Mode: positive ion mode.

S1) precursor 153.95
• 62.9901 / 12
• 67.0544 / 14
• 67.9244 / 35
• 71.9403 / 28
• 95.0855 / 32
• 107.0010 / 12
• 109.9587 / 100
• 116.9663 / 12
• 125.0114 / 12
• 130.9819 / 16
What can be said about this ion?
Likely inorganic or metal-containing ion. Confidence 0.80. tR 2010 s.

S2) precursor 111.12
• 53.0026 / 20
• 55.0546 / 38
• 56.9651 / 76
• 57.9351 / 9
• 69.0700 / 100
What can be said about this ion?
No formula scored well. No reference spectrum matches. tR 2011 s.

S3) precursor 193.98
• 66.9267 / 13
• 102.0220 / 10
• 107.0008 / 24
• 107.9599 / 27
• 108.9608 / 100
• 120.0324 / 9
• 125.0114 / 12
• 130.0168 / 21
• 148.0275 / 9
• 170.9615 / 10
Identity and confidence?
Likely inorganic or metal-containing ion. Confidence 0.80. tR 2012 s.

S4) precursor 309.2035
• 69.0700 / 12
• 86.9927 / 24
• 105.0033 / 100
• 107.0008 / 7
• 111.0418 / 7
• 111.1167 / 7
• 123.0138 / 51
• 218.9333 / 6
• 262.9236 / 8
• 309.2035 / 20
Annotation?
Fragments with one fitting formula: 111.1167 C8H15+, 69.0700 C5H9+. No formula scored well. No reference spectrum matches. tR 2013 s.

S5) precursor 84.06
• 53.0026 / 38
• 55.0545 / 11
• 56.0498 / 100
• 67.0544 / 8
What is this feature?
No formula scored well. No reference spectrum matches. tR 2015 s.

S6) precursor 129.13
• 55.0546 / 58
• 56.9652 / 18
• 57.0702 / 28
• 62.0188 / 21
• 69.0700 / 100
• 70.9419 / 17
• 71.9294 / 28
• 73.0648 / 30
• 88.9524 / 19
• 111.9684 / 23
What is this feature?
No formula scored well. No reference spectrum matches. tR 2015 s.

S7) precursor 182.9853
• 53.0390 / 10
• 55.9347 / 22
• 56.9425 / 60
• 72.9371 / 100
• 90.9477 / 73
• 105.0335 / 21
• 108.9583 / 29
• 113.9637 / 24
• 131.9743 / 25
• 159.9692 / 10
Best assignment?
Likely inorganic or metal-containing ion. Confidence 0.80. tR 2017 s.

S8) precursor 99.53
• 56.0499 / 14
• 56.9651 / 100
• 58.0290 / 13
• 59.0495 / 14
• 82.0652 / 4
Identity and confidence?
No formula scored well. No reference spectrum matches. tR 2018 s.

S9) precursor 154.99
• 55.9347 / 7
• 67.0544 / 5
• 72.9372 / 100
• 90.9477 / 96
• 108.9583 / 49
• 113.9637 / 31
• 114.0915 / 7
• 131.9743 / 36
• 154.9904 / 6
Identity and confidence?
Likely inorganic or metal-containing ion. Confidence 0.80. tR 2019 s.

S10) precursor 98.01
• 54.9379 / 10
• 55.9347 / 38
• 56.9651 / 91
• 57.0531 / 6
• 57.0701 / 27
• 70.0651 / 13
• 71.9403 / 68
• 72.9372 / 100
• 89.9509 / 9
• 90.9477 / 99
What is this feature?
Likely inorganic or metal-containing ion. Confidence 0.80. tR 2022 s.

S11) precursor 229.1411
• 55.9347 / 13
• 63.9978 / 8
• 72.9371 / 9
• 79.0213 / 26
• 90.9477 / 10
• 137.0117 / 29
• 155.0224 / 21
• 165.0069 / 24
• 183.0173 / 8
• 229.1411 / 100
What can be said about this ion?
No formula scored well. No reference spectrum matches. tR 2024 s.

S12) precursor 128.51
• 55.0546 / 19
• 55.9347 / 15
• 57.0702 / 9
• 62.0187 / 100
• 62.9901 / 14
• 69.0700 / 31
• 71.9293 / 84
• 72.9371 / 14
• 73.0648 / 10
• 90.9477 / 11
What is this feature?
No formula scored well. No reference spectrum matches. tR 2024 s.

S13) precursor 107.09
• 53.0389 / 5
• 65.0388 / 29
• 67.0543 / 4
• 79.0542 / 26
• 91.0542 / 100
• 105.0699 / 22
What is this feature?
No formula scored well. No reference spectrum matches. tR 2026 s.

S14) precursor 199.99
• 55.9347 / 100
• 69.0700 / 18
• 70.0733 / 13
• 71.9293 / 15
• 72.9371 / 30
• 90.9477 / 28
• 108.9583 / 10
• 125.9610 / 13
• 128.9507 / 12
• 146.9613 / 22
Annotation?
Likely inorganic or metal-containing ion. Confidence 0.80. tR 2028 s.

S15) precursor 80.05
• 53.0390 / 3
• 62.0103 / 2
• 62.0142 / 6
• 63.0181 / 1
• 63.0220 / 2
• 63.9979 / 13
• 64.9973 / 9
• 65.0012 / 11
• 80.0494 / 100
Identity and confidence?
Fragments with one fitting formula: 53.0390 C4H5+. No formula scored well. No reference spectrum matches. tR 2031 s.

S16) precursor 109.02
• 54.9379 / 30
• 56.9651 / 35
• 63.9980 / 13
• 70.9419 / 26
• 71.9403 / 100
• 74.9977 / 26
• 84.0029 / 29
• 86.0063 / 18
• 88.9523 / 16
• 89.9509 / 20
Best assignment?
Likely inorganic or metal-containing ion. This scan alone may not settle the call. Confidence 0.78. tR 2031 s.

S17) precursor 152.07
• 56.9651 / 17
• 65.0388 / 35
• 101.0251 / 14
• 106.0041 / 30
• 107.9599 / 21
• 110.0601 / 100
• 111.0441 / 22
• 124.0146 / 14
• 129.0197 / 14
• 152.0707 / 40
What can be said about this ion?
Fragments with one fitting formula: 111.0441 C6H7O2+, 110.0601 C6H8NO+, 65.0388 C5H5+. No formula scored well. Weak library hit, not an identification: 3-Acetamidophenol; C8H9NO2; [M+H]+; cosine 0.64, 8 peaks. tR 2032 s.

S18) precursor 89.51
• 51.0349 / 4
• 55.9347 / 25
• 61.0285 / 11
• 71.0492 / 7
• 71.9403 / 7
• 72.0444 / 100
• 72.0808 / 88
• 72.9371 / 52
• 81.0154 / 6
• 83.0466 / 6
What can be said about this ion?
No formula scored well. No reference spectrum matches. tR 2033 s.

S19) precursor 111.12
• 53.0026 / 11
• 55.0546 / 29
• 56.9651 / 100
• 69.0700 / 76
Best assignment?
No formula scored well. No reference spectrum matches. tR 2035 s.

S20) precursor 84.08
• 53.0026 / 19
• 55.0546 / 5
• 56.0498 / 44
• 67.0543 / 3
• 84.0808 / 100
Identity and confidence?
Fragments with one fitting formula: 67.0543 C5H7+, 56.0498 C3H6N+, 55.0546 C4H7+. No formula scored well. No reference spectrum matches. tR 2035 s.

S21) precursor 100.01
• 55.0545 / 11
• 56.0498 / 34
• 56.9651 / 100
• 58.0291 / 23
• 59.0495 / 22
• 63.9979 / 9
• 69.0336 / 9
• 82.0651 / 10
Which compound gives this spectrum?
No formula scored well. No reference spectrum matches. tR 2036 s.

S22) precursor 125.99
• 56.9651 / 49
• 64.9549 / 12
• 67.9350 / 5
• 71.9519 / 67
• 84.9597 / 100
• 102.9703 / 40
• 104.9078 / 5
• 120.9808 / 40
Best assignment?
Likely inorganic or metal-containing ion. Confidence 0.80. tR 2037 s.

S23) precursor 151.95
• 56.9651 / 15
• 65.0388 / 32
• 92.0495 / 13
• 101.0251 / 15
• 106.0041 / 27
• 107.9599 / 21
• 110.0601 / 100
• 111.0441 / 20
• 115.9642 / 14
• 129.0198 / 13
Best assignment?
No formula scored well. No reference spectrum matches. tR 2037 s.

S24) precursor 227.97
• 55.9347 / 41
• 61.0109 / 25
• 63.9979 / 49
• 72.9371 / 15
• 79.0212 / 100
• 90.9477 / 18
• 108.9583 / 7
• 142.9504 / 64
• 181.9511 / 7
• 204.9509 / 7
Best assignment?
Likely inorganic or metal-containing ion. Confidence 0.80. tR 2037 s.

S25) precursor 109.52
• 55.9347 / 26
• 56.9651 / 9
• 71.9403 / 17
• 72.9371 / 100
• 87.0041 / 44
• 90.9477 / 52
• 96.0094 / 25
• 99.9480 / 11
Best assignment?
Likely inorganic or metal-containing ion. This scan alone may not settle the call. Confidence 0.78. tR 2039 s.

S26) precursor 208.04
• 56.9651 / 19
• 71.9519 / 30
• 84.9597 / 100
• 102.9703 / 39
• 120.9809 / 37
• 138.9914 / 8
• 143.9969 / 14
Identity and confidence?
Likely inorganic or metal-containing ion. Confidence 0.80. tR 2039 s.

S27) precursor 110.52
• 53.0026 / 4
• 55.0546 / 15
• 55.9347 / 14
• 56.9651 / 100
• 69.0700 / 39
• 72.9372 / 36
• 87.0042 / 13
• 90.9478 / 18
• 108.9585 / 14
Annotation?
No formula scored well. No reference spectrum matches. tR 2039 s.

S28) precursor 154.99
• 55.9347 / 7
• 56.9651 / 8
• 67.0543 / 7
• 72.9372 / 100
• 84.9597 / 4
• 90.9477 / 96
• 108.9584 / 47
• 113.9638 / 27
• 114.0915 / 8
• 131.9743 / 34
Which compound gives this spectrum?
Likely inorganic or metal-containing ion. Confidence 0.80. tR 2039 s.

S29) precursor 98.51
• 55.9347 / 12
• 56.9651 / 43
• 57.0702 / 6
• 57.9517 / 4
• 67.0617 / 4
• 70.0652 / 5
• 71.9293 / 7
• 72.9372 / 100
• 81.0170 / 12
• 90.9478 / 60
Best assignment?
No formula scored well. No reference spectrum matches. tR 2040 s.

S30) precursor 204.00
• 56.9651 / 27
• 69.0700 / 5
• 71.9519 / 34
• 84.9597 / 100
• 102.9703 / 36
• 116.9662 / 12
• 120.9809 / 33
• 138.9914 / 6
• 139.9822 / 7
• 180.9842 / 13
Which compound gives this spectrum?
Likely inorganic or metal-containing ion. Confidence 0.80. tR 2041 s.

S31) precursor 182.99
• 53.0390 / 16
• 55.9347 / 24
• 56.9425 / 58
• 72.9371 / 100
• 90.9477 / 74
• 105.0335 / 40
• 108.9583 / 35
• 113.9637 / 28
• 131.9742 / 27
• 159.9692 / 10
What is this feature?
Likely inorganic or metal-containing ion. Confidence 0.80. tR 2042 s.

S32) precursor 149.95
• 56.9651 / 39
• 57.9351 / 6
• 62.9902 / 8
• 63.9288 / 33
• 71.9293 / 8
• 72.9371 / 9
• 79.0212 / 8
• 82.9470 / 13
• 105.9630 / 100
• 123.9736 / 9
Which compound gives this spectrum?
Likely inorganic or metal-containing ion. Confidence 0.80. tR 2043 s.

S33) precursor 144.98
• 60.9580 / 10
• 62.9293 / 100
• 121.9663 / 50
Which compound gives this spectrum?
Likely inorganic or metal-containing ion. Confidence 0.80. tR 2044 s.

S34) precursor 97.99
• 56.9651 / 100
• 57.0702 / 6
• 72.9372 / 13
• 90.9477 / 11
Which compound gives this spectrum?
Likely inorganic or metal-containing ion. Confidence 0.80. tR 2044 s.

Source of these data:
Mass spectrometer: Q Exactive
Method: MS/MS fragmentation, positive mode
Run type: standard
Material: metabolite standard mixture 3 (sugars, organic acids, phosphates, nucleotides)
Dataset: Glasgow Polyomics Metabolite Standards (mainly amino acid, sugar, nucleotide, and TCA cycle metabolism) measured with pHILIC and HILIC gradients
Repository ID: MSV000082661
